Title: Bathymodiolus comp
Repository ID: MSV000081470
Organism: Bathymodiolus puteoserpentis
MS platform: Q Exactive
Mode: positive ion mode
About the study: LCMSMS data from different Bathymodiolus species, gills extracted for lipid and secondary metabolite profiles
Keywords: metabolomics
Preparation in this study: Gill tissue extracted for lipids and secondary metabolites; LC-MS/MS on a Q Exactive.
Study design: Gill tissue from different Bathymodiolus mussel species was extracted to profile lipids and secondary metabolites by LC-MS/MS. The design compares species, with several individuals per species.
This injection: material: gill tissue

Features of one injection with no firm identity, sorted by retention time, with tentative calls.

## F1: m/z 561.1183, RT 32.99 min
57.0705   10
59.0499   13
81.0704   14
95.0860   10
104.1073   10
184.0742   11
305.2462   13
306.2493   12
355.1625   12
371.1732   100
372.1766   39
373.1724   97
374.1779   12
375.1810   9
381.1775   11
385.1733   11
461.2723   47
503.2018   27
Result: Low-mass fragments fit 104.1073 C5H14NO+, 95.0860 C7H11+, 81.0704 C6H9+, 57.0705 C4H9+. Formula: undetermined. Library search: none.

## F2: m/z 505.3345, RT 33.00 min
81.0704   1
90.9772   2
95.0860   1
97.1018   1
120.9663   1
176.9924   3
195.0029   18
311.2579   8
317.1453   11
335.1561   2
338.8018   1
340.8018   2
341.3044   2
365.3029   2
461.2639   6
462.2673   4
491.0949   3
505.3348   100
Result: Best ion formula, uncertain: C24H50NaO9+. This ion alone may not settle the call.

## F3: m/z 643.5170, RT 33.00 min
59.0499   8 = C3H7O+
67.0549   7 = C5H7+
81.0704   10 = C6H9+
83.0860   6 = C6H11+
89.0600   5
95.0860   9 = C7H11+
133.1008   5 = C10H13+
262.2527   57 = C18H32N+
280.2632   20
500.4827   100 = C34H62NO+ (C2H10NO4P lost)
501.4847   16
518.4939   26 = C34H64NO2+ (C2H8NO3P lost)
Result: Tentatively CCCCCCCCCC=CCCC=CC(O)C(COP(=O)(O)CCN)NC(=O)CCCCCCCCCCCCCCC or a related isomer (C36H71N2O5P, [M+H]+). Class: Sphingolipids.
Chance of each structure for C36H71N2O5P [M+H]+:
0.38 CCCCCCCCCC=CCCC=CC(O)C(COP(=O)(O)CCN)NC(=O)CCCCCCCCCCCCCCC
0.62 other

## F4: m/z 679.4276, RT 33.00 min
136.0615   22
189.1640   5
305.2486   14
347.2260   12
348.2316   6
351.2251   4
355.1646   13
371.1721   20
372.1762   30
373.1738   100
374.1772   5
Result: Tentative formulas, best first: C35H59N4O9+ (score 0.08, explains 83%). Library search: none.

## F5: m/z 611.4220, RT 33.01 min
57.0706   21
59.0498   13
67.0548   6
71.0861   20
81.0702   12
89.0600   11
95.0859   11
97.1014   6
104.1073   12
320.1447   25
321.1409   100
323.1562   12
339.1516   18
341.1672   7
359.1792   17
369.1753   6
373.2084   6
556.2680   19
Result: Low-mass fragments fit 104.1073 C5H14NO+, 97.1014 C7H13+, 95.0859 C7H11+, 89.0600 C4H9O2+, 81.0702 C6H9+, 71.0861 C5H11+, 67.0548 C5H7+, 59.0498 C3H7O+, 57.0706 C4H9+. Formula: undetermined. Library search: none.

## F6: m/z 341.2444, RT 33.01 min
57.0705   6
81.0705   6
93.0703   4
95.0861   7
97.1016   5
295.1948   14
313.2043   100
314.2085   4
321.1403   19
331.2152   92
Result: Ion formula C21H34NaO2+; adduct and structure open. This ion alone may not settle the call. Some main peaks are unassigned, so the spectrum may be mixed.

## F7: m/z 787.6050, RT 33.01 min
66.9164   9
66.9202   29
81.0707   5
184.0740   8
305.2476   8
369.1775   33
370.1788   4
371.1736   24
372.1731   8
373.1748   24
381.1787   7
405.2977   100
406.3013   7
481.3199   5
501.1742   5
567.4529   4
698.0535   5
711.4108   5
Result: Ion formula C46H84NaO8+; adduct and structure open. This ion alone may not settle the call.

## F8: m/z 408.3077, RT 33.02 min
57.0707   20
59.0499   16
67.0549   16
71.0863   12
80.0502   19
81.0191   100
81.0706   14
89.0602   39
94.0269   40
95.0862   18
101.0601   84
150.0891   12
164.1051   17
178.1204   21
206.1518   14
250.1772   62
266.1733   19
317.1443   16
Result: Low-mass fragments fit 101.0601 C5H9O2+, 95.0862 C7H11+, 89.0602 C4H9O2+, 81.0706 C6H9+, 80.0502 C5H6N+, 71.0863 C5H11+, 67.0549 C5H7+, 59.0499 C3H7O+. Possible markers: 89.0602 (polyethylene glycol unit). Formula: undetermined. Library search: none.
